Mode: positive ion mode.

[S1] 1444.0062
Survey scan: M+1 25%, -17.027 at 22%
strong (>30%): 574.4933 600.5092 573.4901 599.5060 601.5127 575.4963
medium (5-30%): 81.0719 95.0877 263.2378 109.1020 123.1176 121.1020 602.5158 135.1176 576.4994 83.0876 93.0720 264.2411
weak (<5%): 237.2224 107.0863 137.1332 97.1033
Small ions: 135.1176 C10H15+, 123.1176 C9H15+, 121.1020 C9H13+, 109.1020 C8H13+. Observed at 15.4 min. Energy setting: 25.

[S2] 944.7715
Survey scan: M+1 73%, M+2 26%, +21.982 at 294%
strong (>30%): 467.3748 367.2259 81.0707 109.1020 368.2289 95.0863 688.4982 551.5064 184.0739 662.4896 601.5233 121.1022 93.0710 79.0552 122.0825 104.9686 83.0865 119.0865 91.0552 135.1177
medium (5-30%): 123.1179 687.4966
Small ions: 135.1177 C10H15+, 123.1179 C9H15+, 122.0825 C4H12NO3+, 121.1022 C9H13+, 119.0865 C9H11+, 109.1020 C8H13+, 95.0863 C7H11+, 93.0710 C7H9+, 91.0552 C7H7+, 83.0865 C6H11+, 81.0707 C6H9+, 79.0552 C6H7+. Possible markers: 91.0552 (benzyl or tropylium). Observed at 15.3 min. Energy setting: 25.

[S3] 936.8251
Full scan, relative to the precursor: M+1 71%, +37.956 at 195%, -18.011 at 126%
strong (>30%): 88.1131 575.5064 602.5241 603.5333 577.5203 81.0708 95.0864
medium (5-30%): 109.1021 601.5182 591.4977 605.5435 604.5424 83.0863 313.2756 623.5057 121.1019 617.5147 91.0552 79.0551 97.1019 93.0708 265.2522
Small ions: 121.1019 C9H13+, 109.1021 C8H13+, 97.1019 C7H13+, 95.0864 C7H11+, 93.0708 C7H9+, 91.0552 C7H7+, 88.1131 C5H14N+, 83.0863 C6H11+, 81.0708 C6H9+, 79.0551 C6H7+. Possible markers: 91.0552 (benzyl or tropylium). Observed at 15.3 min. Energy setting: 25.

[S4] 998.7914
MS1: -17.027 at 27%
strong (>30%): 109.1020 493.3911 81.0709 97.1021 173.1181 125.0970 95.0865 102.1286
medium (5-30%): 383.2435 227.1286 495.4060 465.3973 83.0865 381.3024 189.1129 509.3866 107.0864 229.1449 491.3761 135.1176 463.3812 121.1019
Small ions: 135.1176 C10H15+, 125.0970 C8H13O+, 121.1019 C9H13+, 109.1020 C8H13+, 107.0864 C8H11+, 102.1286 C6H16N+, 97.1021 C7H13+, 95.0865 C7H11+, 83.0865 C6H11+, 81.0709 C6H9+. Observed at 15.3 min. Energy setting: 25.

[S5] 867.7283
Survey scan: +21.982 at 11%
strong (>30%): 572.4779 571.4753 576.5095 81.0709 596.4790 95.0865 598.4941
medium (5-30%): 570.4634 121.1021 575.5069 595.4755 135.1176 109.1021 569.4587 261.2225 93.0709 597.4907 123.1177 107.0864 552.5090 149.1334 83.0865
The ion is C55H96NO6+. Likely class: Glycerolipids. The selected precursor is its M+1 isotope peak. Estimated probability 0.97. Observed at 15.3 min. Energy setting: 25.

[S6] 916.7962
strong (>30%): 571.4744
medium (5-30%): 81.0709 [C6H9+] 95.0865 [C7H11+] 121.1020 [C9H13+] 621.4905 647.5070 93.0708 [C7H9+] 135.1175 [C10H15+] 109.1021 [C8H13+] 645.4901 107.0864 [C8H11+] 91.0552 [C7H7+] 79.0552 [C6H7+] 619.4720 119.0864 [C9H11+] 133.1019 [C10H13+] 123.1176 [C9H15+] 131.0862 [C10H11+] 161.1332 [C12H17+] 147.1175 [C11H15+] 105.0707 [C8H9+] 337.2748
Best ion formula, uncertain: C57H106NO7+. Estimated probability 0.74. The spectrum may be mixed. Observed at 15.4 min. Energy setting: 25.

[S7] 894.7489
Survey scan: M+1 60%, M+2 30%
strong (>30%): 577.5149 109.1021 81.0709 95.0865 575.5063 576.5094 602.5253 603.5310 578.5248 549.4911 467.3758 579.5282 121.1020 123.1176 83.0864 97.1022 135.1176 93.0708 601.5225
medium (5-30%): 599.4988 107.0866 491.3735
The ion is C57H98NO6+. Likely class: Glycerolipids. The selected precursor is its M+2 isotope peak. Estimated probability 0.90. Observed at 15.4 min. Energy setting: 25.

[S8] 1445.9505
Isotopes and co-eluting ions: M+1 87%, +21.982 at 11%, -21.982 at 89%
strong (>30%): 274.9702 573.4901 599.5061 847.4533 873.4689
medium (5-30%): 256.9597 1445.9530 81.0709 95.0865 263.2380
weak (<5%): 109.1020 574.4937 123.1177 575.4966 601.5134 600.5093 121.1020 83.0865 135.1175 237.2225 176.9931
Likely formula C79H140O17P2 ([M+Na]+, ion C79H140NaO17P2+). Some main peaks are unassigned, so the spectrum may be mixed. Observed at 15.4 min. Energy setting: 25.

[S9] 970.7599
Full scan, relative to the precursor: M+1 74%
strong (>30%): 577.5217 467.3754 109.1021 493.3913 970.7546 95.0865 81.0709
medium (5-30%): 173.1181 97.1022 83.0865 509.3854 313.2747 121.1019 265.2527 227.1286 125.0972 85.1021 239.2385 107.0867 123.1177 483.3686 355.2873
Small ions: 125.0972 C8H13O+, 123.1177 C9H15+, 121.1019 C9H13+, 109.1021 C8H13+, 107.0867 C8H11+, 97.1022 C7H13+, 95.0865 C7H11+, 85.1021 C6H13+, 83.0865 C6H11+, 81.0709 C6H9+. Observed at 15.2 min. Energy setting: 25.

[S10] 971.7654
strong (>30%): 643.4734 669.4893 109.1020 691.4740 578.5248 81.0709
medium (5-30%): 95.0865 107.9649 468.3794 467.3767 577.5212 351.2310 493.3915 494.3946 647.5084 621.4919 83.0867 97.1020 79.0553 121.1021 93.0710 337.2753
Small ions: 121.1021 C9H13+, 109.1020 C8H13+, 97.1020 C7H13+, 95.0865 C7H11+, 93.0710 C7H9+, 83.0867 C6H11+, 81.0709 C6H9+, 79.0553 C6H7+. The spectrum may be mixed. Observed at 15.2 min. Energy setting: 25.

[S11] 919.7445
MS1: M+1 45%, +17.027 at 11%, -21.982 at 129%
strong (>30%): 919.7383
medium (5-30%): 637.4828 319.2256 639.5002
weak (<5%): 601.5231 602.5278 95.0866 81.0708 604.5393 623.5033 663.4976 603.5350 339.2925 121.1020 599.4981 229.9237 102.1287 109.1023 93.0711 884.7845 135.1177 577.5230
Small ions: 135.1177 C10H15+, 121.1020 C9H13+, 109.1023 C8H13+, 102.1287 C6H16N+, 95.0866 C7H11+, 93.0711 C7H9+, 81.0708 C6H9+. Observed at 15.3 min. Energy setting: 25.

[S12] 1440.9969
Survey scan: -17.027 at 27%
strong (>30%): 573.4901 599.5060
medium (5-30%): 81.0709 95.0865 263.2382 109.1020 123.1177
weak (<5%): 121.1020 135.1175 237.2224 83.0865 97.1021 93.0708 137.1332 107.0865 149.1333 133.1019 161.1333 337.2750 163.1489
Best ion formula, uncertain: C79H144NO17P2+. Some main peaks are unassigned, so the spectrum may be mixed. Observed at 15.3 min. Energy setting: 25.

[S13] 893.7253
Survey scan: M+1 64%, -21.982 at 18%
strong (>30%): 893.7239 [C55H98NaO7+ (precursor)]
medium (5-30%): 319.2258 [C18H32NaO3+] 637.4845 [C39H66NaO5+] 613.4841 [C37H66NaO5+]
weak (<5%): 575.5062 576.5095 577.5213 [C35H70NaO4+] 578.5250 601.5211 [C37H70NaO4+] 602.5259 95.0864 [C7H11+] 81.0708 [C6H9+] 611.4689 [C37H64NaO5+] 597.4880 [C37H66NaO4+] 603.5373 604.5413 109.1021 [C8H13+] 639.5034 313.2753 [C19H37O3+] 317.2098 83.0865 [C6H11+] 858.7683
Best ion formula, uncertain: C55H98NaO7+. Observed at 15.3 min. Energy setting: 25.

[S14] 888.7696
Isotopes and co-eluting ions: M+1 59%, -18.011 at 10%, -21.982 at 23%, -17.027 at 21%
strong (>30%): 575.5056 615.5019 [C39H67O5+] 601.5214 591.5008 589.4853 [C37H65O5+] 95.0864 [C7H11+] 81.0708 [C6H9+]
medium (5-30%): 577.5192 109.1020 [C8H13+] 121.1018 [C9H13+] 279.2327 277.2173 135.1176 [C10H15+] 123.1175 [C9H15+] 83.0865 [C6H11+] 261.2224 [C18H29O+] 573.4905 [C37H65O4+] 313.2749 93.0708 [C7H9+] 147.1175 [C11H15+] 97.1020 [C7H13+] 149.1331 [C11H17+]
The ion is C55H102NO7+. Likely class: Glycerolipids. Estimated probability 0.98. Observed at 15.3 min. Energy setting: 25.

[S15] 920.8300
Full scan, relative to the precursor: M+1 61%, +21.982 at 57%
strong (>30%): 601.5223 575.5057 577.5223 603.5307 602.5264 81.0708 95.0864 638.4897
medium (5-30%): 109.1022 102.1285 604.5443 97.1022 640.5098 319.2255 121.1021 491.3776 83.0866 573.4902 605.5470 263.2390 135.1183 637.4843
Small ions: 135.1183 C10H15+, 121.1021 C9H13+, 109.1022 C8H13+, 102.1285 C6H16N+, 97.1022 C7H13+, 95.0864 C7H11+, 83.0866 C6H11+, 81.0708 C6H9+. Observed at 15.3 min. Energy setting: 25.

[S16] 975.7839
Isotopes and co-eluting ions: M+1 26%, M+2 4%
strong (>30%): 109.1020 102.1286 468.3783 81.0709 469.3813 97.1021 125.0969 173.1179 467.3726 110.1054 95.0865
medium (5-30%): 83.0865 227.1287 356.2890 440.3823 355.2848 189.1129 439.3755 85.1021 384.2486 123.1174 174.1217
Small ions: 125.0969 C8H13O+, 123.1174 C9H15+, 109.1020 C8H13+, 102.1286 C6H16N+, 97.1021 C7H13+, 95.0865 C7H11+, 85.1021 C6H13+, 83.0865 C6H11+, 81.0709 C6H9+. Observed at 15.4 min. Energy setting: 25.

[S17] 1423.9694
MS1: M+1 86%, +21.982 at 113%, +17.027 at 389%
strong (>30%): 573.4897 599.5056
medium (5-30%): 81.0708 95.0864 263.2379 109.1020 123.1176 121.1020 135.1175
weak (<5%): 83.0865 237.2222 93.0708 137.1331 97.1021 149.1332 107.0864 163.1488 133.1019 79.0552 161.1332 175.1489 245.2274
The ion is C79H141O17P2+. Some main peaks are unassigned, so the spectrum may be mixed. Observed at 15.4 min. Energy setting: 25.

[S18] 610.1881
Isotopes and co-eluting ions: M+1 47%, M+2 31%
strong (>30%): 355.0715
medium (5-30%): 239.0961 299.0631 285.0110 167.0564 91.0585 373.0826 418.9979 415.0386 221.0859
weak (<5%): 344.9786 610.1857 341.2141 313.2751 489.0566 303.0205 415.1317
Likely siloxane background ion. Estimated probability 0.95. Observed at 15.3 min. Energy setting: 25.

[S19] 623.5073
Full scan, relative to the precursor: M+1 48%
strong (>30%): 623.5070 [C41H67O4+ (precursor)] 337.2750 81.0709 [C6H9+] 95.0865 [C7H11+]
medium (5-30%): 91.0552 [C7H7+] 93.0709 [C7H9+] 119.0865 [C9H11+] 133.1019 [C10H13+] 203.1805 [C15H23+] 105.0708 [C8H9+] 109.1021 [C8H13+] 79.0552 [C6H7+] 121.1019 [C9H13+] 107.0865 [C8H11+] 123.1177 [C9H15+] 83.0865 [C6H11+] 147.1175 [C11H15+] 161.1332 [C12H17+] 263.2390 [C18H31O+] 135.1176 [C10H15+] 175.1493 [C13H19+] 97.1021 [C7H13+]
The ion is C41H67O4+. Likely class: Glycerolipids. Estimated probability 0.93. Observed at 15.3 min. Energy setting: 25.

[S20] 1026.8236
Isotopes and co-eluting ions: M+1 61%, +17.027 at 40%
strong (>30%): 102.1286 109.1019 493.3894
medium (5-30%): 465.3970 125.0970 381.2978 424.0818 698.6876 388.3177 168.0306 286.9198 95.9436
Small ions: 125.0970 C8H13O+, 109.1019 C8H13+, 102.1286 C6H16N+. Observed at 15.2 min. Energy setting: 25.

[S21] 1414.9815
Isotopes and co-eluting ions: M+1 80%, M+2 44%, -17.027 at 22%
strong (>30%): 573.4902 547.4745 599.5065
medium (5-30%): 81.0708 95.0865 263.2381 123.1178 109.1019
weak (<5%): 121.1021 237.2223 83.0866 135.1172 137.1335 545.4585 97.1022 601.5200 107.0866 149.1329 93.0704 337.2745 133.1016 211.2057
Best ion formula, uncertain: C77H142NO17P2+. Some main peaks are unassigned, so the spectrum may be mixed. Observed at 15.3 min. Energy setting: 25.

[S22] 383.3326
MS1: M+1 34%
strong (>30%): 383.3322 [C27H43O+ (precursor)]
weak (<5%): 81.0708 [C6H9+] 95.0867 [C7H11+] 109.1021 [C8H13+] 365.3206 157.1015 247.2435 [C18H31+] 163.1490 [C12H19+] 107.0500 [C7H7O+] 135.1174 [C10H15+]
[M+H]+ of C27H42O; best candidate, uncertain: 3,5-cholestadien-7-one, CC(C)CCCC(C)C1CCC2C3C(=O)C=C4C=CCCC4(C)C3CCC12C. Likely class: Steroids and steroid derivatives. Estimated probability 0.51. Observed at 15.3 min. Energy setting: 25.
Ranked candidates: 3,5-cholestadien-7-one, CC(C)CCCC(C)C1CCC2C3C(=O)C=C4C=CCCC4(C)C3CCC12C as [M+H]+, p=0.51 | CC(C)CCCC(C)C1CCC2C3=CC=C4CC(=O)CCC4(C)C3CCC21C as [M+H]+, p=0.13 | 7-Oxocholesterol, CC(C)CCCC(C)C1CCC2C3C(=O)C=C4CC(O)CCC4(C)C3CCC12C as [M+H-H2O]+, p=0.04 | CC(C)CCCC(C)C1CCC2C3C(C=O)=C4C=CCCC4(C)C3CCC12C as [M+H]+, p=0.04 | none of these, p=0.28

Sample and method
Mass spectrometer: Thermo Q Exactive Plus Orbitrap
Method: positive mode, reversed phase C18
Run type: pooled QC
Sample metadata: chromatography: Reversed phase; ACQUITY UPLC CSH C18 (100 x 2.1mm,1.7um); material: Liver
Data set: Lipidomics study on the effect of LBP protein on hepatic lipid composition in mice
